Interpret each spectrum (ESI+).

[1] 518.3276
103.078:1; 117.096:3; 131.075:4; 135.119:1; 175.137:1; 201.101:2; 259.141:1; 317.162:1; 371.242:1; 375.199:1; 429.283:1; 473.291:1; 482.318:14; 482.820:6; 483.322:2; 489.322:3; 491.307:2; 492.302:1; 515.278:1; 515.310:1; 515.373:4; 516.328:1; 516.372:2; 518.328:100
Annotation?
Ion formula probably C26H49NO7P+. A better scan would help confirm this. Retention time: 7.1 min.

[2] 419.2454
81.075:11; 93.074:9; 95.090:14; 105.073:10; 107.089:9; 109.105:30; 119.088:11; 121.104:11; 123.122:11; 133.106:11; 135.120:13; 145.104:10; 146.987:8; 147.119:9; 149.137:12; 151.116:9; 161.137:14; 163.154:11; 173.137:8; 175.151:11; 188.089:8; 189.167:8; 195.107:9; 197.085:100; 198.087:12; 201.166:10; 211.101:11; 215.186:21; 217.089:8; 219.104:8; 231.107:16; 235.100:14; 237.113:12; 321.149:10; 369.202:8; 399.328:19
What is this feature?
Ion formula probably C24H35O6+. A better scan would help confirm this. Some main peaks are unassigned, so the spectrum may be mixed. Retention time: 7.0 min.

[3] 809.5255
131.074:1; 737.502:5 "C36H74NaO13+ (loss of C3H4O2)"; 738.506:2; 809.524:100 "precursor"
What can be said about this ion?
Likely formula C39H78O15 ([M+Na]+, ion C39H78NaO15+). Another ion of the same compound would help confirm this. Retention time: 6.6 min.

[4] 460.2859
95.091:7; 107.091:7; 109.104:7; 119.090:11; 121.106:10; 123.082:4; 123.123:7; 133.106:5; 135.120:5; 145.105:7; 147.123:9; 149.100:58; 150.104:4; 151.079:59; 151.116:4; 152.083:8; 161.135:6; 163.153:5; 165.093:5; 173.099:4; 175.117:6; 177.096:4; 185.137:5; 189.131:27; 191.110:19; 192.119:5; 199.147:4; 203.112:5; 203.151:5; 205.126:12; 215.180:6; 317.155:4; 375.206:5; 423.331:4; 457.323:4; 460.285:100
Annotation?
No confident match or formula. Retention time: 6.7 min.

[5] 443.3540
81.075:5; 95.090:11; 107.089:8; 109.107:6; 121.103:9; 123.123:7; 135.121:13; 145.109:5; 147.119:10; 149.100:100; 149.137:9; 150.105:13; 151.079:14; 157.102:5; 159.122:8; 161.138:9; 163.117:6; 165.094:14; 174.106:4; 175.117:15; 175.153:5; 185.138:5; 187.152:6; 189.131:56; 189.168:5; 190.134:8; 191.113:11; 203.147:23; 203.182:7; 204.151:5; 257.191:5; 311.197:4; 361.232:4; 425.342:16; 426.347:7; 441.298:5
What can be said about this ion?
Ion formula probably C29H47O3+. A better scan would help confirm this. Some main peaks are unassigned, so the spectrum may be mixed. Retention time: 6.7 min.

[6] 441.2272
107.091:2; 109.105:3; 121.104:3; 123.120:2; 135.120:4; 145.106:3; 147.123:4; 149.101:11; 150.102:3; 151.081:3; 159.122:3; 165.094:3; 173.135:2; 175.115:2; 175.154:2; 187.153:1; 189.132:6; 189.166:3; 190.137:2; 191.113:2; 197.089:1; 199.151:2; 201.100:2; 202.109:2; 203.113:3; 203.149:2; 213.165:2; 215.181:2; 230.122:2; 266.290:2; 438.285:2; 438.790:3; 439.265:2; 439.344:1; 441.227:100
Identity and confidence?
Composition C24H34NaO6+; not identified further. A better scan would help confirm this. Retention time: 7.0 min.

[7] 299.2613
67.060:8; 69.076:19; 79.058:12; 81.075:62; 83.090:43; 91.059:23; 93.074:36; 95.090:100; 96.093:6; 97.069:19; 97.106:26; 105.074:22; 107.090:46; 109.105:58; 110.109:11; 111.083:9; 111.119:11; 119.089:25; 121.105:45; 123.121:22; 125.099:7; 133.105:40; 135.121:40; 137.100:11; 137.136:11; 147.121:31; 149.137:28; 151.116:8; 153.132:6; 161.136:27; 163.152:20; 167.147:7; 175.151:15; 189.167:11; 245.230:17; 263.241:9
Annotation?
Composition C18H35O3+; not identified further. A better scan would help confirm this. Some main peaks are unassigned, so the spectrum may be mixed. Retention time: 6.8 min.

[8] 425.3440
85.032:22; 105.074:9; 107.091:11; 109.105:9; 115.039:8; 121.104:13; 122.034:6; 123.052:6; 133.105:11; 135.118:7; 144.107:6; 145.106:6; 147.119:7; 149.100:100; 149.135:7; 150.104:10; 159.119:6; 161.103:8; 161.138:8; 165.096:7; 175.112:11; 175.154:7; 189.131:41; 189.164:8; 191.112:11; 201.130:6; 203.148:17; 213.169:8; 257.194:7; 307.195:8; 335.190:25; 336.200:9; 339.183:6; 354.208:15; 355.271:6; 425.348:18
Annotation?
Ion formula probably C29H45O2+. Some main peaks are unassigned, so the spectrum may be mixed. Retention time: 6.7 min.

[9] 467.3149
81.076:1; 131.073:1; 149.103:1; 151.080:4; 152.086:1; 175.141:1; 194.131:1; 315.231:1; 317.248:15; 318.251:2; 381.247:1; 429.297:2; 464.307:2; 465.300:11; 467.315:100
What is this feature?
Ion formula probably C28H44NaO4+. A better scan would help confirm this. Retention time: 7.3 min.

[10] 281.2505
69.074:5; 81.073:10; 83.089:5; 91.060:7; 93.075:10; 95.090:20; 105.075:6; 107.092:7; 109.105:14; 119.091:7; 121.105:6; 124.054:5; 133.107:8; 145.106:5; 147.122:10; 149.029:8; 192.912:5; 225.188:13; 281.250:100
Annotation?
Ion formula probably C18H33O2+. A better scan would help confirm this. Retention time: 7.1 min.

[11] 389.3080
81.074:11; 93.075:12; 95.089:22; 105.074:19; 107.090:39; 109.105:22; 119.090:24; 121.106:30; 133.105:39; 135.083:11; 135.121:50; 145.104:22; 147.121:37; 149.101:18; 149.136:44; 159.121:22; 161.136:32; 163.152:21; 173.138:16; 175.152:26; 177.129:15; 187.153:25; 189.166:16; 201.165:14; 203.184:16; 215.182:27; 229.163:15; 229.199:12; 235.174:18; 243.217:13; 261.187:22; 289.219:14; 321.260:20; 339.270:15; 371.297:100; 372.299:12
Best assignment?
Composition C25H41O3+; not identified further. A better scan would help confirm this. Some main peaks are unassigned, so the spectrum may be mixed. Retention time: 7.0 min.

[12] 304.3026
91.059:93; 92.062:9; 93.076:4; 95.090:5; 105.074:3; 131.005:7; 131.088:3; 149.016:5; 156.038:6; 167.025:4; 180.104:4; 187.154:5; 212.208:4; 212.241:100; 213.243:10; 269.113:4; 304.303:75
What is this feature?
Composition C21H38N+; not identified further. A better scan would help confirm this. Some main peaks are unassigned, so the spectrum may be mixed. Retention time: 6.5 min.

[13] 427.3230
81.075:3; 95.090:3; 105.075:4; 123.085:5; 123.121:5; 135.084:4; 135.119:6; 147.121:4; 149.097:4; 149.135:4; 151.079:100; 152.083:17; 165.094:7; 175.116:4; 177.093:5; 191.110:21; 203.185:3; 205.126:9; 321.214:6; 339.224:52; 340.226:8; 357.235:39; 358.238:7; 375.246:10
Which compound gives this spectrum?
Ion formula probably C28H43O3+. Some main peaks are unassigned, so the spectrum may be mixed. Retention time: 7.3 min.

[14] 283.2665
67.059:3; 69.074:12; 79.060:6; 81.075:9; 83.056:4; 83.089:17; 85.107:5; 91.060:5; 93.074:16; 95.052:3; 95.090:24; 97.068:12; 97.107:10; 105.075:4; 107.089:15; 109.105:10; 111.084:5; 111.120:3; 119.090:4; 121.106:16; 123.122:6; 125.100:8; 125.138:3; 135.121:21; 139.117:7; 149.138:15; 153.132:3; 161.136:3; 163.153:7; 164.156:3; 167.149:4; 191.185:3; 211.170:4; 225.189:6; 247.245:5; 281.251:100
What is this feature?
Ion formula probably C18H35O2+. Some main peaks are unassigned, so the spectrum may be mixed. Retention time: 7.2 min.

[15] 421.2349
81.076:4; 95.090:5; 109.068:3; 109.107:6; 133.106:4; 135.118:4 "C10H15+"; 141.093:9 "C8H13O2+"; 145.104:4; 146.985:40 "C4H4O4P+"; 149.099:5; 151.075:5; 157.104:5; 159.123:4; 164.995:4; 175.151:4; 189.134:5; 203.045:7 "C6H13NaO4P+"; 221.059:23; 227.186:3; 261.105:7; 321.108:5 "C11H23NaO7P+ (loss of C7H16)"; 321.147:65 "C12H27NaO6P+ (loss of C6H12O)"; 322.150:8; 323.157:4; 337.208:32; 351.189:6; 355.220:22; 356.222:3; 369.200:3; 373.228:4; 419.189:16; 421.235:100 "precursor"
What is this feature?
[M+Na]+ of C18H39O7P; best candidate, uncertain: Tri(butoxyethyl)phosphate, CCCCOCCOP(=O)(OCCOCCCC)OCCOCCCC. Likely class: Organic phosphoric acids and derivatives. Retention time: 6.9 min.
Structure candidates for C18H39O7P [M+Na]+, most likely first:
- Tri(butoxyethyl)phosphate, CCCCOCCOP(=O)(OCCOCCCC)OCCOCCCC (0.66)
- none of these (0.34)

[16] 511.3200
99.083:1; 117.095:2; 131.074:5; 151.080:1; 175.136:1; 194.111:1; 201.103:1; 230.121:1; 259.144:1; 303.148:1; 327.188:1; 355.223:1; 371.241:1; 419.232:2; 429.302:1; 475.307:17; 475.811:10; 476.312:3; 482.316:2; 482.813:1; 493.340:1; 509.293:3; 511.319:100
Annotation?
Ion formula probably C26H49NaO6P+. Another ion of the same compound would help confirm this. Retention time: 6.8 min.

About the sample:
Species: Mus musculus
MS platform: impact
Preparation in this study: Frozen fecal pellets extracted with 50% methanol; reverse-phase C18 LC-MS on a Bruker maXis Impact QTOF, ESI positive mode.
Sample metadata: treatment: Trypanosoma cruzi infection (CL+Luc); material: feces; infection phase: post; latitude and longitude as deposited: 32.84 N, 117.26 W; health: Chagas disease (infected); extract: 50% methanol; method: LC-MS C18 positive ESI, maXis Impact; time: day 35 post-infection
Accession: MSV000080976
